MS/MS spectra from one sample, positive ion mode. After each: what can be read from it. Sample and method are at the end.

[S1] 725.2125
163.039 106 C9H7O3+
270.084 36
295.060 932 C17H11O5+
296.063 999
313.070 230 C17H13O6+
314.074 231
341.065 32
470.115 30
Ion formula probably C36H37O16+. This scan alone may not settle the call. Eluted at 197 s.

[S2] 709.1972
83.050 111 C5H7O+
93.034 99 C6H5O+
111.044 532 C6H7O2+
112.882 47
117.018 77 C4H5O4+
121.028 129 C7H5O2+
129.055 550 C6H9O3+
139.039 764 C7H7O3+
154.845 49
157.050 884 C7H9O4+
163.039 587 C9H7O3+
175.060 560 C7H11O5+
186.997 61
219.049 55
234.968 43
245.081 69 C14H13O4+
251.070 79 C16H11O3+
269.079 211
273.060 221 C11H13O8+
279.066 216 C17H11O4+
296.064 81
297.075 999 C17H13O5+
307.060 194 C18H11O5+
325.071 683 C18H13O6+
343.084 104
355.049 68 C11H15O13+
447.113 120 C18H23O13+
499.126 302 C25H23O11+
709.189 136
Tentatively O=C(OC1CC(O)(C(=O)O)CC(O)C1O)C1C(C(=O)OC2CC(O)(C(=O)O)CC(O)C2O)C(c2ccc(O)c(O)c2)C1c1ccc(O)c(O)c1 or a related isomer (C32H36O18, [M+H]+). Eluted at 197 s.
Candidates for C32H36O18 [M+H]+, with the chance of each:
O=C(OC1CC(O)(C(=O)O)CC(O)C1O)C1C(C(=O)OC2CC(O)(C(=O)O)CC(O)C2O)C(c2ccc(O)c(O)c2)C1c1ccc(O)c(O)c1: 29%
none of these: 71%

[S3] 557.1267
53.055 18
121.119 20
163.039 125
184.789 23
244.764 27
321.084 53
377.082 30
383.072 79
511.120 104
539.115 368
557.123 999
Losses from the precursor: H2O to 539.115, CH2O2 to 511.120. Tentative formulas, best first: C22H25N2O15+, score 0.72. The first would be C22H24N2O15 as [M+H]+. If C22H25N2O15+: main product ions: 539.115 C22H23N2O14+, 511.120 C21H23N2O13+, 383.072 C15H15N2O10+, 377.082 C13H17N2O11+, 163.039 C9H7O3+. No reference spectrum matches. Eluted at 204 s.

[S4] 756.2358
163.039 49 C9H7O3+
231.030 72 C12H7O5+
281.082 121 C17H13O4+
295.061 53 C17H11O5+
307.061 58 C18H11O5+
313.106 230 C18H17O5+
339.086 436 C19H15O6+
341.103 38
357.097 999 C19H17O7+
367.082 31
385.093 90 C20H17O8+
Ion formula probably C33H42NO19+. Eluted at 213 s.

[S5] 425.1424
185.042 440 C6H10NaO5+
187.039 15
263.089 478 C12H16NaO5+
294.024 15
304.115 18
425.141 999 C18H26NaO10+ (precursor)
Ion formula probably C18H26NaO10+. Eluted at 214 s.

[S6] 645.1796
89.069 17
107.050 20 C7H7O+
113.097 21 C7H13O+
114.088 17
121.029 39 C7H5O2+
123.136 21
163.039 42 C9H7O3+
417.816 20
471.125 138 C22H24NaO10+
483.123 22
599.172 37 C28H32NaO13+
627.166 131
645.178 999 C29H34NaO15+ (precursor)
Ion formula probably C29H34NaO15+. Eluted at 216 s.

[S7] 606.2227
58.066 284 C3H8N+
85.029 39 C4H5O2+
97.029 22
109.029 33 C6H5O2+
127.039 51 C6H7O3+
163.039 262 C9H7O3+
164.042 118
281.081 691 C17H13O4+
283.096 25
295.096 231 C18H15O4+
298.084 299 C17H14O5+•
311.091 49 C18H15O5+
312.099 46
313.107 496 C18H17O5+
323.092 29 C19H15O5+
355.119 28 C20H19O6+
358.165 150 C20H24NO5+
517.170 48 C26H29O11+
561.160 111 C27H29O13+
562.146 23
562.228 310 C28H36NO11+
606.218 999 C29H36NO13+ (precursor)
Ion C29H36NO13+, likely [M+H]+ of C29H35NO13; structure open. Eluted at 222 s.

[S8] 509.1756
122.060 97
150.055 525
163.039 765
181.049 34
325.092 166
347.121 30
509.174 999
Ion formula probably C19H32NaO14+. What was isolated is the M+2 isotope of that ion. Eluted at 225 s.

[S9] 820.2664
107.049 999 C7H7O+
129.055 45 C6H9O3+
139.039 36
147.065 55 C6H11O4+
157.050 74 C7H9O4+
163.039 387 C9H7O3+
175.060 49 C7H11O5+
193.071 270 C7H13O6+
269.081 48 C16H13O4+
273.060 46 C11H13O8+
297.076 39
325.070 39
499.124 37
517.134 30
Ion C38H46NO19+, likely [M+NH4]+ of C38H42O19; structure open. Eluted at 230 s.

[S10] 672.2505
107.049 999 C7H7O+
109.029 36
127.039 106 C6H7O3+
145.050 65 C6H9O4+
163.039 37
245.066 110 C10H13O7+
371.096 74 C16H19O10+
389.107 140 C16H21O11+
407.118 84 C16H23O12+
Ion C30H42NO16+, likely [M+NH4]+ of C30H38O16; structure open. Eluted at 235 s.

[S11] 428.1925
72.081 140 C4H10N+
177.055 999 C10H9O3+
266.139 362 C14H20NO4+
Ion C20H30NO9+, likely [M+H]+ of C20H29NO9; structure open. Eluted at 238 s.

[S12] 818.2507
163.039 61 C9H7O3+
193.071 30
269.081 125 C16H13O4+
295.060 283 C17H11O5+
297.076 98 C17H13O5+
313.070 999 C17H13O6+
325.069 62
341.066 182 C18H13O7+
499.125 31
515.118 81 C25H23O12+
533.133 42
Ion formula probably C38H44NO19+. Eluted at 242 s.
Candidates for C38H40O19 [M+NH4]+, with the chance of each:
2''-O-(6-sinapoylglucosyl)isovitexin, COc1cc(C=CC(=O)OCC2OC(OC3C(c4c(O)cc5oc(-c6ccc(O)cc6)cc(=O)c5c4O)OC(CO)C(O)C3O)C(O)C(O)C2O)cc(OC)c1O: 17%
isoscoparin 2''-[6-(E)-feruloylglucoside], COc1cc(C=CC(=O)OCC2OC(OC3C(c4c(O)cc5oc(-c6ccc(O)c(OC)c6)cc(=O)c5c4O)OC(CO)C(O)C3O)C(O)C(O)C2O)ccc1O: 12%
COc1cc(C=CC(=O)Oc2ccc(-c3cc(=O)c4c(O)c(C5OC(CO)C(O)C(O)C5OC5OC(CO)C(O)C(O)C5O)c(O)cc4o3)cc2)cc(OC)c1O: 11%
6'''-O-Sinapoylsaponarin, COc1cc(C=CC(=O)OCC2OC(Oc3cc4oc(-c5ccc(O)cc5)cc(=O)c4c(O)c3C3OC(CO)C(O)C(O)C3O)C(O)C(O)C2O)cc(OC)c1O: 6%
COc1cc(C=CC(=O)OCC2OC(OCC3OC(c4c(O)cc5oc(-c6ccc(O)cc6)cc(=O)c5c4O)C(O)C(O)C3O)C(O)C(O)C2O)cc(OC)c1O: 5%
none of these: 49%

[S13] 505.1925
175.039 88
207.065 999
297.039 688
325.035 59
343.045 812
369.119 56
Ion formula probably C22H33O13+. Much of the strong signal is not assigned to this ion. Eluted at 245 s.

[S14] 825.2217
107.050 506 C7H7O+
163.039 44 C9H7O3+
196.145 33
359.074 48 C16H16NaO8+
368.032 34
377.085 65 C16H18NaO9+
383.077 42 C20H15O8+
439.188 68 C27H28NaO4+
471.128 73
495.121 43 C15H27O18+
511.116 68 C15H27O19+
539.115 382 C25H24NaO12+
557.127 999
719.175 38
807.205 116
825.220 761 C38H42NaO19+ (precursor)
Ion C38H42NaO19+, likely [M+Na]+ of C38H42O19; structure open. Another ion of the same compound would help confirm this. Eluted at 246 s.

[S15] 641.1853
107.049 999 C7H7O+
108.053 65
129.055 36
163.039 803 C9H7O3+
164.042 39
175.039 33
193.050 81 C10H9O4+
269.081 138 C16H13O4+
Ion formula probably C32H33O14+. Eluted at 246 s.

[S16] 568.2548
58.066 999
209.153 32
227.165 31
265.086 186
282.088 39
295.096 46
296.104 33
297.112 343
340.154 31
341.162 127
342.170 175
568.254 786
Tentative formulas, best first: C31H38NO9+, score 0.65; C26H43NNaO9S+, score 0.12. The first would be C31H37NO9 as [M+H]+. If C31H38NO9+: fragments: 342.170 C20H24NO4+, 297.112 C18H17O4+, 295.096 C18H15O4+, 265.086 C17H13O3+, 58.066 C3H8N+. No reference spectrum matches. Eluted at 247 s.

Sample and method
Organism: Nandina domestica
Mass spectrometer: Orbitrap Fusion
Run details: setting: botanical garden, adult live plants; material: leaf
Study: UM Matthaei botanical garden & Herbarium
